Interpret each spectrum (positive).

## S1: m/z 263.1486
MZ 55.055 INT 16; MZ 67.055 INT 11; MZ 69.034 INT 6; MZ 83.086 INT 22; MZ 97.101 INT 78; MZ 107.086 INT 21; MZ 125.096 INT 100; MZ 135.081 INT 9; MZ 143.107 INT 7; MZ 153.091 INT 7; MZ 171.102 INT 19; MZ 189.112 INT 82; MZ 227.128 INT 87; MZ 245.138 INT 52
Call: Probably MG 9:1;O2, C12H22O6, as [M+H]+. (p = 0.78). Observed at 158 s.
Peaks: 55.055 C4H7+; 67.055 C5H7+; 69.034 C4H5O+; 83.086 C6H11+; 97.101 C7H13+; 107.086 C8H11+; 143.107 C8H15O2+; 153.091 C9H13O2+; 171.102 C9H15O3+ loss of C3H8O3; 189.112 C9H17O4+ loss of C3H6O2; 227.128 C12H19O4+ loss of 2 H2O; 245.138 C12H21O5+ loss of H2O

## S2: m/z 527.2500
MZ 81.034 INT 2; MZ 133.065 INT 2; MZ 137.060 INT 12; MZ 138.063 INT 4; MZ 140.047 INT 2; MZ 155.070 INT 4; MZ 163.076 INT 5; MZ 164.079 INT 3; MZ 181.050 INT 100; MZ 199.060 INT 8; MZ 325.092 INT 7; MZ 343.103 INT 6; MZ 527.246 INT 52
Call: Best ion formula, uncertain: C24H40NaO11+. (p = 0.63). Observed at 156 s.
Peaks: 137.060 C8H9O2+; 163.076 C10H11O2+; 181.050 C9H9O4+; 199.060 C9H11O5+; 343.103 C15H19O9+; 527.246 C24H40NaO11+ precursor

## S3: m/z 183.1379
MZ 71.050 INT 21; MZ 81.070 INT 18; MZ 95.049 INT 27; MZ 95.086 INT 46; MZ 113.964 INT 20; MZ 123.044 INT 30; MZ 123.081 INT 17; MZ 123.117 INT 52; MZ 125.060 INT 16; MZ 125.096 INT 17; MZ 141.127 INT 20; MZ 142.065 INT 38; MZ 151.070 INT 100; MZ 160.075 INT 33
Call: Likely formula C11H18O2 ([M+H]+, ion C11H19O2+). (p = 0.82). Observed at 152 s.
Peaks: 71.050 C4H7O+; 81.070 C6H9+; 95.049 C6H7O+ loss of C5H12O; 95.086 C7H11+ loss of C4H8O2; 123.117 C9H15+ loss of C2H4O2; 125.060 C7H9O2+ loss of C4H10; 141.127 C9H17O+ loss of C2H2O

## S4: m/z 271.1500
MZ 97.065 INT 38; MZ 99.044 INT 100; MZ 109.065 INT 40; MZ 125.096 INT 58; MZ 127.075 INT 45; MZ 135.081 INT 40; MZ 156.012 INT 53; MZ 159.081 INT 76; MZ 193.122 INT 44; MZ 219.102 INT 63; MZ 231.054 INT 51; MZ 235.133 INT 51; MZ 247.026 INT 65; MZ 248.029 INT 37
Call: No confident match or formula. Observed at 137 s.

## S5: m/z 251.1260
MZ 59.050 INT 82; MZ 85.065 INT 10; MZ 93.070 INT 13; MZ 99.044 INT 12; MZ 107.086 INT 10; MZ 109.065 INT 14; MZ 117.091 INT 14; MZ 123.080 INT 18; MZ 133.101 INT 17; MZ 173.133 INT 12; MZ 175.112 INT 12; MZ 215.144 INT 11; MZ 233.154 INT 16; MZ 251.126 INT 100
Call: Likely formula C12H20O4 ([M+Na]+, ion C12H20NaO4+). Another ion of the same compound would help confirm this. (p = 0.77). Observed at 146 s.
Peaks: 59.050 C3H7O+; 85.065 C5H9O+; 93.070 C7H9+; 99.044 C5H7O2+; 107.086 C8H11+; 109.065 C7H9O+; 117.091 C6H13O2+; 175.112 C12H15O+ loss of H5NaO3; 251.126 C12H20NaO4+ precursor

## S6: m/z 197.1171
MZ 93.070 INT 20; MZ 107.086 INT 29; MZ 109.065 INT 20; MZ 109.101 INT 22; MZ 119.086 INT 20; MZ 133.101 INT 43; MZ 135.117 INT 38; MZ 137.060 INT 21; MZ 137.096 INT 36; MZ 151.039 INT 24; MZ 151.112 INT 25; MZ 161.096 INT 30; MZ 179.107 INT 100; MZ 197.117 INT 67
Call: Likely Loliolide, CC1(C)CC(O)CC2(C)OC(=O)C=C12 (C11H16O3, [M+H]+). (p = 0.81). Observed at 153 s.
Structure candidates for C11H16O3 [M+H]+, most likely first: 81% Loliolide, CC1(C)CC(O)CC2(C)OC(=O)C=C12; 19% other
Peaks: 93.070 C7H9+; 107.086 C8H11+ loss of C3H6O3; 109.065 C7H9O+ loss of C4H8O2; 109.101 C8H13+ loss of C3H4O3; 119.086 C9H11+ loss of C2H6O3; 135.117 C10H15+ loss of CH2O3; 137.060 C8H9O2+ loss of C3H8O; 137.096 C9H13O+ loss of C2H4O2; 151.112 C10H15O+ loss of CH2O2; 161.096 C11H13O+ loss of 2 H2O; 179.107 C11H15O2+ loss of H2O; 197.117 C11H17O3+ precursor

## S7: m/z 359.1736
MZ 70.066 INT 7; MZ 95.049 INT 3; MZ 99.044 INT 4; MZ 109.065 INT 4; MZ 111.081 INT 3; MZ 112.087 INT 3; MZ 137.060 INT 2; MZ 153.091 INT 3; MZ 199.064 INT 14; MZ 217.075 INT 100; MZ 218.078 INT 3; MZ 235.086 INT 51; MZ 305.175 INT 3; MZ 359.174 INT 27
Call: Likely metal adduct ion. (p = 0.77). Observed at 141 s.

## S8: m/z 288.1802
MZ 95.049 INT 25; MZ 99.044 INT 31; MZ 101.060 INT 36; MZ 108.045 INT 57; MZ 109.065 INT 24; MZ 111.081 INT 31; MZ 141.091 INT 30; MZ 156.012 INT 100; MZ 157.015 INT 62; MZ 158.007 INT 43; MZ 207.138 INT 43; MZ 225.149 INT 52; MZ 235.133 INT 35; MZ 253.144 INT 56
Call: Likely formula C14H25NO5 ([M+H]+, ion C14H26NO5+). This scan alone may not settle the call. (p = 0.82). Observed at 146 s.
Peaks: 95.049 C6H7O+; 99.044 C5H7O2+; 101.060 C5H9O2+; 108.045 C6H6NO+; 109.065 C7H9O+; 111.081 C7H11O+; 141.091 C8H13O2+; 207.138 C13H19O2+ loss of CH7NO3; 225.149 C13H21O3+ loss of CH5NO2; 235.133 C14H19O3+ loss of 2 H2O + NH3; 253.144 C14H21O4+ loss of H2O + NH3

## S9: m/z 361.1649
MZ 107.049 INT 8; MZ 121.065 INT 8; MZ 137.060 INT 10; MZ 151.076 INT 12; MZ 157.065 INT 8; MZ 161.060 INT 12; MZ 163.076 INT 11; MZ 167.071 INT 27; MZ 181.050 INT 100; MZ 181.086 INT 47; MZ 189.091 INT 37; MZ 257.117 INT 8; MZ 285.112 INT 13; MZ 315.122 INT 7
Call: Likely formula C20H24O6 ([M+H]+, ion C20H25O6+). (p = 0.74). Observed at 150 s.
Peaks: 107.049 C7H7O+; 121.065 C8H9O+; 137.060 C8H9O2+; 151.076 C9H11O2+; 157.065 C11H9O+; 161.060 C10H9O2+; 163.076 C10H11O2+; 167.071 C9H11O3+; 181.050 C9H9O4+; 181.086 C10H13O3+; 189.091 C12H13O2+; 257.117 C16H17O3+; 285.112 C17H17O4+ loss of C3H8O2; 315.122 C18H19O5+ loss of C2H6O

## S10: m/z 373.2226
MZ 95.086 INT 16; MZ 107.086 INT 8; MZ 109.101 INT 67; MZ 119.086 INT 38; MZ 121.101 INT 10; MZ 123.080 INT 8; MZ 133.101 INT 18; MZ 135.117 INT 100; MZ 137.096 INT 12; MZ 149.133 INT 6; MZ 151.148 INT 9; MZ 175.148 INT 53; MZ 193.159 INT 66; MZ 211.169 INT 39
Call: Likely formula C19H32O7 ([M+H]+, ion C19H33O7+). Class: Fatty Acyls. (p = 0.98). Observed at 153 s.
Structure candidates for C19H32O7 [M+H]+, most likely first: 12% CC1=CC(=O)CC(C)(C)C1CCC(C)OC1OC(CO)C(O)C(O)C1O; 88% other
Peaks: 95.086 C7H11+; 107.086 C8H11+; 109.101 C8H13+; 119.086 C9H11+; 135.117 C10H15+; 137.096 C9H13O+; 149.133 C11H17+; 151.148 C11H19+; 175.148 C13H19+; 193.159 C13H21O+; 211.169 C13H23O2+

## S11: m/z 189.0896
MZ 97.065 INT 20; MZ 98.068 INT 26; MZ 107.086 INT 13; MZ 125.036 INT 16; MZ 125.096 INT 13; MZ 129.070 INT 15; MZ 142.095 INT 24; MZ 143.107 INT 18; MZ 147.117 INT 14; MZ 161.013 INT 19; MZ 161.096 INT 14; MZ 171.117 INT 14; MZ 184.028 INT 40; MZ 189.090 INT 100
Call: Best ion formula, uncertain: C10H14NaO2+. Observed at 138 s.

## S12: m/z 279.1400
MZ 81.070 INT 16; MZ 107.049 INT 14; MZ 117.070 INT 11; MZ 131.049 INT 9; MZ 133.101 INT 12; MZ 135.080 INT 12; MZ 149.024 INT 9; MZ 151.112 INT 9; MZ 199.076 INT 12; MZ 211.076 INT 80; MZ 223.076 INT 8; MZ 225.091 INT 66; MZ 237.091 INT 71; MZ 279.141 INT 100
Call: By mass alone: 117.070 C9H9+, 81.070 C6H9+. Observed at 140 s.

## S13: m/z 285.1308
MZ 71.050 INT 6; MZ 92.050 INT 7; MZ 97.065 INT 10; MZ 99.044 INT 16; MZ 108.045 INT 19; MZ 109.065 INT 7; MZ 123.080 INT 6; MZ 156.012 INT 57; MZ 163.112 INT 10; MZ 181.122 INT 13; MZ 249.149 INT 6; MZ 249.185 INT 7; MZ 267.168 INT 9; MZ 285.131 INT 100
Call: Best ion formula, uncertain: C12H22NaO6+. Another ion of the same compound would help confirm this. Observed at 151 s.

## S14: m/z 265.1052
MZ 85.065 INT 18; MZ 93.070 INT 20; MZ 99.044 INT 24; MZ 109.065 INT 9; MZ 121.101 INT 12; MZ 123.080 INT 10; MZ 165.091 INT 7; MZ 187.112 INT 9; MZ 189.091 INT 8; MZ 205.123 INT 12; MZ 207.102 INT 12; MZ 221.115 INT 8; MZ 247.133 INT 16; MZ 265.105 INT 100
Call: Likely formula C12H18O5 ([M+Na]+, ion C12H18NaO5+). (p = 0.80). Observed at 147 s.
Peaks: 85.065 C5H9O+; 93.070 C7H9+; 99.044 C5H7O2+; 109.065 C7H9O+; 165.091 C10H13O2+; 189.091 C12H13O2+ loss of H5NaO3; 207.102 C12H15O3+ loss of H3NaO2; 221.115 C11H18NaO3+ loss of CO2; 265.105 C12H18NaO5+ precursor

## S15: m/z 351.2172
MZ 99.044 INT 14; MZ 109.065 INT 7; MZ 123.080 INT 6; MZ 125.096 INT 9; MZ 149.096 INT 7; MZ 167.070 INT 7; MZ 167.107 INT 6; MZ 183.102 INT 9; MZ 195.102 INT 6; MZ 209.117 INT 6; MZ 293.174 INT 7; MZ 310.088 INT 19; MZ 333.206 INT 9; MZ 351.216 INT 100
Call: Composition C20H31O5+; not identified further. This scan alone may not settle the call. (p = 0.98). Observed at 161 s.
Peaks: 99.044 C5H7O2+; 109.065 C7H9O+; 149.096 C10H13O+; 167.070 C9H11O3+; 167.107 C10H15O2+; 183.102 C10H15O3+; 195.102 C11H15O3+; 209.117 C12H17O3+; 293.174 C17H25O4+ loss of C3H6O; 333.206 C20H29O4+ loss of H2O; 351.216 C20H31O5+ precursor

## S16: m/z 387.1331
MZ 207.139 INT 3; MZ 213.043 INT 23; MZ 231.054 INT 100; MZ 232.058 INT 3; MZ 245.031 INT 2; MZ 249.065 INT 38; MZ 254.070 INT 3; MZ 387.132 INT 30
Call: Tentative formulas, best first: C15H23N4O6S+, score 0.15. Observed at 139 s.

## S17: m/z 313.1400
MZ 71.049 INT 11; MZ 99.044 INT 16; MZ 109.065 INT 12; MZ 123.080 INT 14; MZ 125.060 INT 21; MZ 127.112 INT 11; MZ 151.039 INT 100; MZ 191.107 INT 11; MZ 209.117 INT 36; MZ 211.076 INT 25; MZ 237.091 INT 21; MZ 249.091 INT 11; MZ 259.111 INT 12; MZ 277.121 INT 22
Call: Best ion formula, uncertain: C14H21N2O6+. The call may need more than this one scan. (p = 0.66). Observed at 155 s.
Structure candidates for C14H20N2O6 [M+H]+, most likely first: 12% O=C(O)CCC(=O)N1CCCC1C(=O)N1CCCC1C(=O)O (in silico); 88% other
Peaks: 71.049 C4H7O+; 99.044 C5H7O2+; 109.065 C7H9O+; 125.060 C7H9O2+; 127.112 C8H15O+; 151.039 C8H7O3+; 191.107 C12H15O2+; 209.117 C12H17O3+

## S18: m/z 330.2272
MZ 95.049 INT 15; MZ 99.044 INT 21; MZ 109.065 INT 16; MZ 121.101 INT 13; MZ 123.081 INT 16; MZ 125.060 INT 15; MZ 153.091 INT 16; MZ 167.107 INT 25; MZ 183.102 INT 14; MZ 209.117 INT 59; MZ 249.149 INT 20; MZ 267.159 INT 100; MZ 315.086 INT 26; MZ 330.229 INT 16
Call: Likely formula C17H28O5 ([M+NH4]+, ion C17H32NO5+). (p = 0.83). Observed at 157 s.
Structure candidates for C17H28O5 [M+NH4]+, most likely first: 22% Arteether, CCOC1OC2OC3(C)CCC4C(C)CCC(C1C)C24OO3; 78% other
Peaks: 95.049 C6H7O+; 99.044 C5H7O2+; 109.065 C7H9O+; 125.060 C7H9O2+; 153.091 C9H13O2+; 167.107 C10H15O2+; 183.102 C10H15O3+; 249.149 C15H21O3+ loss of C2H11NO2; 267.159 C15H23O4+ loss of C2H9NO; 330.229 C17H32NO5+ precursor

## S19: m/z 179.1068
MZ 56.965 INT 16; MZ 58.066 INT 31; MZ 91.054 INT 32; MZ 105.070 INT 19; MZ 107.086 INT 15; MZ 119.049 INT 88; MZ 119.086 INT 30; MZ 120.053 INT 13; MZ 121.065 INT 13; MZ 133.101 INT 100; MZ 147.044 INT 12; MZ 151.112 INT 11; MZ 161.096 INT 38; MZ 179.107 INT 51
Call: Likely formula C11H14O2 ([M+H]+, ion C11H15O2+). (p = 0.80). Observed at 139 s.
Peaks: 91.054 C7H7+ loss of C4H8O2; 105.070 C8H9+ loss of C3H6O2; 107.086 C8H11+ loss of C3H4O2; 119.049 C8H7O+ loss of C3H8O; 119.086 C9H11+ loss of C2H4O2; 121.065 C8H9O+ loss of C3H6O; 151.112 C10H15O+ loss of CO; 161.096 C11H13O+ loss of H2O; 179.107 C11H15O2+ precursor

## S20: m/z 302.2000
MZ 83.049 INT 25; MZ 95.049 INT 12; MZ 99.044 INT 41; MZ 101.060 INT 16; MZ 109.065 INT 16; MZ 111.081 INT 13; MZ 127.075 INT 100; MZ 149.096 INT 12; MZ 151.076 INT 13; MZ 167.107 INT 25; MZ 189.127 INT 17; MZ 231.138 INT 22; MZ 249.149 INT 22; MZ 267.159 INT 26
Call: By mass alone: 95.049 C6H7O+, 83.049 C5H7O+. Observed at 144 s.

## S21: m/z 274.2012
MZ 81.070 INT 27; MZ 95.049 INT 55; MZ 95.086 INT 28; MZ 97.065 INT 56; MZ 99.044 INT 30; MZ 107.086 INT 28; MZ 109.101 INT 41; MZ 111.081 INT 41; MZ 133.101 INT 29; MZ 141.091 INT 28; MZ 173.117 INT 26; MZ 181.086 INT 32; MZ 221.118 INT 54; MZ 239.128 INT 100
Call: Likely formula C14H24O4 ([M+NH4]+, ion C14H28NO4+). (p = 0.70). Observed at 142 s.
Peaks: 81.070 C6H9+; 95.049 C6H7O+; 95.086 C7H11+; 97.065 C6H9O+; 99.044 C5H7O2+; 107.086 C8H11+; 109.101 C8H13+; 111.081 C7H11O+; 141.091 C8H13O2+; 173.117 C9H17O3+

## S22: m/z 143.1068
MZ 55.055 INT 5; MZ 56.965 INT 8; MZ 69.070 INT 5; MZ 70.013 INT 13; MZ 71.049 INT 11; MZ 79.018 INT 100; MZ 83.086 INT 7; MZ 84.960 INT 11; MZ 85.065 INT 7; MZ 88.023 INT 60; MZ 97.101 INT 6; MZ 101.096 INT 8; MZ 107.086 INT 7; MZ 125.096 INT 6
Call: Likely formula C8H14O2 ([M+H]+, ion C8H15O2+). Some main peaks are unassigned, so the spectrum may be mixed. Observed at 153 s.

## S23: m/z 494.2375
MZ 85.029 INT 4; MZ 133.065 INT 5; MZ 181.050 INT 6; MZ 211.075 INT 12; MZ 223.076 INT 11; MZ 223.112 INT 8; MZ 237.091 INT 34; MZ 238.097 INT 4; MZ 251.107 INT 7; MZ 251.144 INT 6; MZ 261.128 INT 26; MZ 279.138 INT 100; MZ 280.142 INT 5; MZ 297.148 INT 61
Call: Composition C25H36NO9+; not identified further. (p = 1.00). Observed at 149 s.
Peaks: 133.065 C9H9O+; 181.050 C9H9O4+; 211.075 C14H11O2+; 223.076 C15H11O2+; 223.112 C16H15O+; 237.091 C16H13O2+; 251.107 C17H15O2+; 251.144 C18H19O+; 261.128 C19H17O+; 297.148 C19H21O3+

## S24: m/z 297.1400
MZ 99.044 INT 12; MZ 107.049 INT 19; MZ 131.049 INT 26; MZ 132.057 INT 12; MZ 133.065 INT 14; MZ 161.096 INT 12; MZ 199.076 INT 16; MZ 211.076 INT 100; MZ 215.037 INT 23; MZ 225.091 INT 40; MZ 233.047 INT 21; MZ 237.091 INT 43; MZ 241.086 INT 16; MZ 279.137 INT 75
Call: No confident match or formula. Observed at 140 s.

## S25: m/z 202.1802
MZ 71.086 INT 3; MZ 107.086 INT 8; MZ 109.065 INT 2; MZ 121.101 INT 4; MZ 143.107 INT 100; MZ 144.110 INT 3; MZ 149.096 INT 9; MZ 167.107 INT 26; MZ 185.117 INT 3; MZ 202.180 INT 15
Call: Likely Hexanoylcholine, CCCCCC(=O)OCC[N+](C)(C)C (C11H24NO2, [M]+). Class: Organonitrogen compounds. (p = 0.72). Observed at 139 s.
Structure candidates for C11H24NO2 [M]+, most likely first: 72% Hexanoylcholine, CCCCCC(=O)OCC[N+](C)(C)C; 28% other
Peaks: 107.086 C8H11+ loss of C3H13NO2; 143.107 C8H15O2+ from *CCOC(=O)CCCCC; 202.180 C11H24NO2+ precursor

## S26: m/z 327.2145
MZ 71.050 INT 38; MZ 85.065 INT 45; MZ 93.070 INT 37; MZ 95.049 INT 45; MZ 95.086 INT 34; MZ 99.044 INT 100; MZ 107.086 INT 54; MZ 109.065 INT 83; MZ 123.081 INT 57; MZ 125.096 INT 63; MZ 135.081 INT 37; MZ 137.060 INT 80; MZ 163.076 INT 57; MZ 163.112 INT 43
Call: Likely formula C18H30O5 ([M+H]+, ion C18H31O5+). (p = 0.87). Observed at 160 s.
Peaks: 71.050 C4H7O+; 85.065 C5H9O+; 93.070 C7H9+; 95.049 C6H7O+; 95.086 C7H11+; 99.044 C5H7O2+; 107.086 C8H11+; 109.065 C7H9O+; 137.060 C8H9O2+; 163.076 C10H11O2+; 163.112 C11H15O+

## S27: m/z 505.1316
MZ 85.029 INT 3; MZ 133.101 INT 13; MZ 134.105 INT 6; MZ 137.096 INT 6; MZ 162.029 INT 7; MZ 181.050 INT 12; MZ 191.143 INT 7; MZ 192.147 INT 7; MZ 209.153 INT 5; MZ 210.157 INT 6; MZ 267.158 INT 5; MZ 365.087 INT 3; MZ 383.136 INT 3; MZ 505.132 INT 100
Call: Tentatively 4-Hydroxy-2-methoxyphenol 1-O-(6-O-syringoyl)glucoside, COc1cc(O)ccc1OC1OC(COC(=O)c2cc(OC)c(O)c(OC)c2)C(O)C(O)C1O or a related isomer (C22H26O12, [M+Na]+). (p = 0.52). Observed at 150 s.
Structure candidates for C22H26O12 [M+Na]+, most likely first: 27% 4-Hydroxy-2-methoxyphenol 1-O-(6-O-syringoyl)glucoside, COc1cc(O)ccc1OC1OC(COC(=O)c2cc(OC)c(O)c(OC)c2)C(O)C(O)C1O; 13% COc1cc(OC2OC(COC(=O)c3cc(OC)c(O)c(OC)c3)C(O)C(O)C2O)ccc1O; 60% other
Peaks: 85.029 C4H5O2+; 137.096 C9H13O+; 162.029 C7H7NaO3+•; 181.050 C9H9O4+; 191.143 C13H19O+; 209.153 C13H21O2+; 365.087 C17H17O9+; 505.132 C22H26NaO12+ precursor

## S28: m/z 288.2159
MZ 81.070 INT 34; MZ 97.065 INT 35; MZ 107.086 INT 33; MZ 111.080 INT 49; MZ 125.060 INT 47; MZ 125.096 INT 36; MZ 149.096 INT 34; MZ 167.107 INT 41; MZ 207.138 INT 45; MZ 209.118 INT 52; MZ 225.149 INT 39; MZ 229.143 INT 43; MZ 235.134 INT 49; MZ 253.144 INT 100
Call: Best ion formula, uncertain: C15H30NO4+. This scan alone may not settle the call. (p = 0.74). Observed at 159 s.
Peaks: 81.070 C6H9+; 97.065 C6H9O+; 107.086 C8H11+; 111.080 C7H11O+; 125.060 C7H9O2+; 149.096 C10H13O+; 207.138 C13H19O2+ loss of C2H11NO2; 225.149 C13H21O3+ loss of C2H9NO; 229.143 C12H21O4+ loss of C3H9N

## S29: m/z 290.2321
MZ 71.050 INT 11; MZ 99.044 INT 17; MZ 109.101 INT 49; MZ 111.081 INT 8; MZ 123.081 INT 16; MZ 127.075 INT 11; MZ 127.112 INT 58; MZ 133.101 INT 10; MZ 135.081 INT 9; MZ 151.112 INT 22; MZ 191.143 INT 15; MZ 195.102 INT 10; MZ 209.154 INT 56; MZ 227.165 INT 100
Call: Likely formula C15H28O4 ([M+NH4]+, ion C15H32NO4+). (p = 0.85). Observed at 147 s.
Peaks: 71.050 C4H7O+; 99.044 C5H7O2+; 109.101 C8H13+; 111.081 C7H11O+; 127.075 C7H11O2+; 127.112 C8H15O+; 151.112 C10H15O+; 191.143 C13H19O+ loss of C2H13NO3; 209.154 C13H21O2+ loss of C2H11NO2; 227.165 C13H23O3+ loss of C2H9NO

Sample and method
Organism: Homo sapiens
Mass spectrometer: Q Exactive
Study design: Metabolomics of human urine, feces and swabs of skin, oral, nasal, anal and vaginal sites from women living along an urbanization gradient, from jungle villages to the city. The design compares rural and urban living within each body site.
This injection: clinical group: healthy; extract: ethanol-water (9:1); material: oral cavity; method: C18 positive ESI, Q Exactive
Data set: Amerindians UrbanizationGradient
